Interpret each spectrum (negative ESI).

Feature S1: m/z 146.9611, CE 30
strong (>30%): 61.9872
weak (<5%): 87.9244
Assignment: Reads as inorganic or metal-containing ion. The spectrum may be mixed. RT = 487 s

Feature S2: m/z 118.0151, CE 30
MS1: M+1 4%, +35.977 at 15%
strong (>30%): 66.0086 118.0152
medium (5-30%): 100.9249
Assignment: Tentative composition C3H4NO4-. This scan alone may not settle the call. RT = 487 s

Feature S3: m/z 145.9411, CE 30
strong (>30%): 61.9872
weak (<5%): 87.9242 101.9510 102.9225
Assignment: Reads as inorganic or metal-containing ion. The spectrum may be mixed. RT = 489 s

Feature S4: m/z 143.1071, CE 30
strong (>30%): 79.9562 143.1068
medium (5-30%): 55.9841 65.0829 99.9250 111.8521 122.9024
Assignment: Reads as inorganic or metal-containing ion. This scan alone may not settle the call. The spectrum may be mixed. RT = 490 s

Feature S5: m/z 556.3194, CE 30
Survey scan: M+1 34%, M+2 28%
strong (>30%): 281.2488 [C18H33O2-]
medium (5-30%): 66.9522 78.9577 155.0880 164.9087 224.0712 388.2245 [C20H35ClNO4-] 478.1526 478.5390 478.7998 506.3247
weak (<5%): 67.0936 93.9404
Assignment: A weak lead: LPC 18:1, C26H52NO7P, [M+Cl]-. RT = 490 s

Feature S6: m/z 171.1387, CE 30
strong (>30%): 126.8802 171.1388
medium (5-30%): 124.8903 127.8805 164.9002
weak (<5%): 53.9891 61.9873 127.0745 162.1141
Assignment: C10H19O2-; most likely C10H20O2 as [M-H]-. No structure assigned. Some main peaks are unassigned, so the spectrum may be mixed. The spectrum may be mixed. RT = 490 s

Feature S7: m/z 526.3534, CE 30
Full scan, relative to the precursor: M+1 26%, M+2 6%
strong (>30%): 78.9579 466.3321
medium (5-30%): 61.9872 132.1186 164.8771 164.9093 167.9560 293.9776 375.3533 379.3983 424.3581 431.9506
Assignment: The ion is C25H53NO8P-. This scan alone may not settle the call. RT = 493 s

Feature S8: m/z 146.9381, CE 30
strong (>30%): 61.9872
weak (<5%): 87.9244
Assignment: Reads as inorganic or metal-containing ion. The spectrum may be mixed. RT = 493 s

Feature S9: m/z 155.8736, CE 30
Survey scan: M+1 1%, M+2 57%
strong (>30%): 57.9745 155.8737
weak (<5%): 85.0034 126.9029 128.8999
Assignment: Reads as inorganic or metal-containing ion. RT = 494 s

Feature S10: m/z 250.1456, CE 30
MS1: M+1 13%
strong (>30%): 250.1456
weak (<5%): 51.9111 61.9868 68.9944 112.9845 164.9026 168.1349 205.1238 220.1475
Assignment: Tentative composition C14H20NO3-. RT = 494 s

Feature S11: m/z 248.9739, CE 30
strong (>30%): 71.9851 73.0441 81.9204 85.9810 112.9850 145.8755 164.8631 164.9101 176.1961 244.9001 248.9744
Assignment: Reads as inorganic or metal-containing ion. RT = 495 s

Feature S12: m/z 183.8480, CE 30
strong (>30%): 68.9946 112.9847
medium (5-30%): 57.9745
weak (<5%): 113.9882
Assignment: Reads as inorganic or metal-containing ion. The spectrum may be mixed. RT = 497 s

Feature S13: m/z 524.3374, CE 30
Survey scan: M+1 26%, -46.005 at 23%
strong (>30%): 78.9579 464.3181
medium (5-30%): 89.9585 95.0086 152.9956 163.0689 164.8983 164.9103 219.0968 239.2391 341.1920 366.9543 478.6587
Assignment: The ion is C25H51NO8P-. This scan alone may not settle the call. RT = 497 s

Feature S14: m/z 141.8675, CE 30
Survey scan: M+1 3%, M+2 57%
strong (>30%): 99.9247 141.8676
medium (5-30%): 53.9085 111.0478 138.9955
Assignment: Reads as inorganic or metal-containing ion. RT = 501 s

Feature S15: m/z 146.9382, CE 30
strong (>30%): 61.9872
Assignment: Reads as inorganic or metal-containing ion. The spectrum may be mixed. RT = 501 s

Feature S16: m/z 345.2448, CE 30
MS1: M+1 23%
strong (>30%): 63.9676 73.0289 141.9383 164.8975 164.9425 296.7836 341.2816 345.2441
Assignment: Tentative composition C22H33O3-. This scan alone may not settle the call. Some main peaks are unassigned, so the spectrum may be mixed. RT = 501 s

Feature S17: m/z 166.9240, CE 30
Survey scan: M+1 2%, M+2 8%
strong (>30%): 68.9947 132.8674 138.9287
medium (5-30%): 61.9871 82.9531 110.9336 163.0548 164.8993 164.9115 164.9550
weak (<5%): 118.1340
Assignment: Reads as inorganic or metal-containing ion. RT = 509 s

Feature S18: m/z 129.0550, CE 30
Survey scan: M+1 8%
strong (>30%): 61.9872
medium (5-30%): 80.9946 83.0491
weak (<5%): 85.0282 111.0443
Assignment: Tentative composition C6H9O3-. Some main peaks are unassigned, so the spectrum may be mixed. RT = 509 s

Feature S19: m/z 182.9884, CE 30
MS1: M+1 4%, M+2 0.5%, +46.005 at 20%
strong (>30%): 68.9946 [CF3-] 112.9847 [C2F3O2-]
Assignment: Tentative composition C3HF6O2-. RT = 509 s

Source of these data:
Organism: Homo sapiens
MS platform: Thermo Q Exactive Orbitrap
Time: 24 h
Material: cultured cells
Treatment: normoxia (control)
Method: negative mode, reversed phase
Strain: T24 bladder cancer cell line
Sample metadata: sample source: T24 cells
Title: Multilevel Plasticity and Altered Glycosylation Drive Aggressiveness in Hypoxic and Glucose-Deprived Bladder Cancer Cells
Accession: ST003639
